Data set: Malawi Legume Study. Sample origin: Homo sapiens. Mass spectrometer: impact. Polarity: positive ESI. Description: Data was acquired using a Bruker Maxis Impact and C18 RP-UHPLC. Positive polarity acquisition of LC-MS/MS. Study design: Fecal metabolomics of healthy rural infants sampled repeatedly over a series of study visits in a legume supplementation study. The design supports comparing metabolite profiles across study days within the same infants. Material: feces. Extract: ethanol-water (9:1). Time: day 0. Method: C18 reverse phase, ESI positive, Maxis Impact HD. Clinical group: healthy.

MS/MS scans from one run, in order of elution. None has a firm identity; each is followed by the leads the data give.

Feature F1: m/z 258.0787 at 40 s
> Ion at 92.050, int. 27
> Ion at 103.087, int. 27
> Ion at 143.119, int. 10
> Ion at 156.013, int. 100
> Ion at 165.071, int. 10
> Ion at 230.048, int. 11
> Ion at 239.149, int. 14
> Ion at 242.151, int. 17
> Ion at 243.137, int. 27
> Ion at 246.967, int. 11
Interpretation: Neutral losses: C2H4 to 230.048. Formula: undetermined. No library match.

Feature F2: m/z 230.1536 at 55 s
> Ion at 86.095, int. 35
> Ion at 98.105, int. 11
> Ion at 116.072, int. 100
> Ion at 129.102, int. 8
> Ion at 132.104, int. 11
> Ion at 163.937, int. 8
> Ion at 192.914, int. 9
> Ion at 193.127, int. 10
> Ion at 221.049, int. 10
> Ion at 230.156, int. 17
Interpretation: Small ions: 116.072 C5H10NO2+, 86.095 C5H12N+. Often a marker: 86.095 (leucine or isoleucine immonium); isomers are possible. Formula: undetermined. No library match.

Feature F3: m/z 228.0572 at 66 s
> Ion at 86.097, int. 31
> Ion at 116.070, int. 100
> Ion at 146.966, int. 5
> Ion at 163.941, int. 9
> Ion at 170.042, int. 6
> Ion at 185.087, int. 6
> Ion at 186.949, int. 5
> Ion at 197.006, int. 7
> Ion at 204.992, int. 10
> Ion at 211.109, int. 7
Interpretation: Formula: undetermined. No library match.

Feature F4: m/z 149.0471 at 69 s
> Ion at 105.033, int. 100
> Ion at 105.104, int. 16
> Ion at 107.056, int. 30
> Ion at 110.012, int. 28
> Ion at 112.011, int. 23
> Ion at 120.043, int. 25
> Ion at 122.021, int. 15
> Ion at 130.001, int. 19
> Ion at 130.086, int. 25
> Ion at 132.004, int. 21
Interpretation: Best ion formula, uncertain: C6H5N4O+. A better scan would help confirm this.

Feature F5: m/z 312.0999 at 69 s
> Ion at 105.035, int. 8
> Ion at 115.088, int. 11 = C5H11N2O+
> Ion at 149.059, int. 100
> Ion at 173.009, int. 8
> Ion at 201.013, int. 9
> Ion at 219.021, int. 9 = C10H7N2O2S+ loss of C3H11NO2
> Ion at 223.947, int. 9
> Ion at 272.013, int. 9
> Ion at 305.150, int. 11
> Ion at 310.169, int. 8
Interpretation: Best ion formula, uncertain: C13H18N3O4S+. A better scan would help confirm this.

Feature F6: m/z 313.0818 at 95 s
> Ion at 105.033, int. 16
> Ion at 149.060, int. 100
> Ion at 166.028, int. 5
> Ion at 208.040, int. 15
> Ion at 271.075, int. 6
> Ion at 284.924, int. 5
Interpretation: Tentative formulas, best first: C16H13N2O5+ (64% of fragment height). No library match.

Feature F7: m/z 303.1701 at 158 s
> Ion at 120.083, int. 8 = C8H10N+
> Ion at 121.090, int. 7
> Ion at 124.075, int. 19 = C7H10NO+
> Ion at 143.119, int. 8 = C7H15N2O+
> Ion at 162.096, int. 7
> Ion at 180.059, int. 6
> Ion at 180.104, int. 100 = C10H14NO2+
> Ion at 181.109, int. 9
> Ion at 280.953, int. 6
> Ion at 303.168, int. 22 = C17H23N2O3+ precursor
Interpretation: C17H23N2O3+; most likely C17H22N2O3 as [M+H]+. No structure assigned. A better scan would help confirm this.

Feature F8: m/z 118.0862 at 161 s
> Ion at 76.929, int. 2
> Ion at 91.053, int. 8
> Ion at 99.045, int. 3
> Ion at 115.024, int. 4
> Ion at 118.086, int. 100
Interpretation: Best ion formula, uncertain: C5H12NO2+.

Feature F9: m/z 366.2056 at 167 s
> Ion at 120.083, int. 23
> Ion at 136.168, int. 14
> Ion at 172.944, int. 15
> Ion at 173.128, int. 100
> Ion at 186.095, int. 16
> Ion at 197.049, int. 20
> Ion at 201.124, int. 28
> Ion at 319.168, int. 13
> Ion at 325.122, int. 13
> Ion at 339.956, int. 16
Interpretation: Formula: undetermined. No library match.

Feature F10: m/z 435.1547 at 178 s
> Ion at 86.098, int. 9 = C5H12N+
> Ion at 129.102, int. 12 = C6H13N2O+
> Ion at 131.114, int. 9
> Ion at 153.096, int. 14
> Ion at 191.062, int. 11 = C13H7N2+
> Ion at 198.011, int. 10
> Ion at 254.079, int. 11 = C13H13NNaO3+
> Ion at 305.106, int. 10
> Ion at 357.176, int. 9
> Ion at 435.157, int. 100 = C22H24N2NaO6+ precursor
Interpretation: Best ion formula, uncertain: C22H24N2NaO6+. Another ion of the same compound would help confirm this.

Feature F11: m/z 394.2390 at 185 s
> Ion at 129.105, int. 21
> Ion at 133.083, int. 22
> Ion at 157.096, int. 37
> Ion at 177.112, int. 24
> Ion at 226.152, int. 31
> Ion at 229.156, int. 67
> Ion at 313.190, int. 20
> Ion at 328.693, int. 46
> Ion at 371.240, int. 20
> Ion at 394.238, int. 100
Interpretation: Formula: undetermined. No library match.

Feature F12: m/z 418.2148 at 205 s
> Ion at 233.109, int. 19 = C16H13N2+
> Ion at 249.140, int. 16 = C17H17N2+
> Ion at 294.138, int. 100
> Ion at 295.141, int. 35
> Ion at 318.133, int. 11
> Ion at 352.033, int. 10
> Ion at 416.201, int. 10
> Ion at 416.250, int. 17
> Ion at 416.303, int. 51
> Ion at 418.212, int. 100 = C25H28N3O3+ precursor
Interpretation: C25H28N3O3+; most likely C25H27N3O3 as [M+H]+. No structure assigned. A better scan would help confirm this.
Structure candidates, most likely first: Milveterol, O=CNc1cc(C(O)CNCCc2ccc(NCC(O)c3ccccc3)cc2)ccc1O as [M+H-H2O]+, p=0.07 | CCc1cc(C(=O)OOCc2ccccc2)c(C)nc1-c1ccc2c(ccn2C)c1 as [M+NH4]+, p=0.05 | other, p=0.88

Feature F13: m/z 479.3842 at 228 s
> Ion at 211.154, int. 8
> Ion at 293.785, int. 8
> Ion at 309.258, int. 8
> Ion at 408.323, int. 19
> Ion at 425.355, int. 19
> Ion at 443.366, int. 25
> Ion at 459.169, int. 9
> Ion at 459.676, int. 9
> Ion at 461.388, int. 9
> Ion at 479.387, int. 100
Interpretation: Best ion formula, uncertain: C28H51N2O4+. A better scan would help confirm this.

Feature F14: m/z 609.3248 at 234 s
> Ion at 124.075, int. 17
> Ion at 180.102, int. 92 = C10H14NO2+
> Ion at 181.107, int. 14
> Ion at 189.089, int. 14 = C7H13N2O4+
> Ion at 303.170, int. 100
> Ion at 304.175, int. 23
> Ion at 347.161, int. 19
> Ion at 484.242, int. 44 = C26H34N3O6+
> Ion at 485.246, int. 17
> Ion at 609.334, int. 47 = C33H45N4O7+ precursor
Interpretation: Best ion formula, uncertain: C33H45N4O7+. A better scan would help confirm this.

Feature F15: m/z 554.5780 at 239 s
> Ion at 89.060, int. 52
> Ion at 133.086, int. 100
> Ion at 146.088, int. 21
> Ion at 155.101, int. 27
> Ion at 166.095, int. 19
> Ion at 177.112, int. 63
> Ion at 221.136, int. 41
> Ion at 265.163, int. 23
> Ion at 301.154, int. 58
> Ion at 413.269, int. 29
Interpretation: Small ions: 89.060 C4H9O2+. Often a marker: 89.060 (polyethylene glycol unit); isomers are possible. Formula: undetermined. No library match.
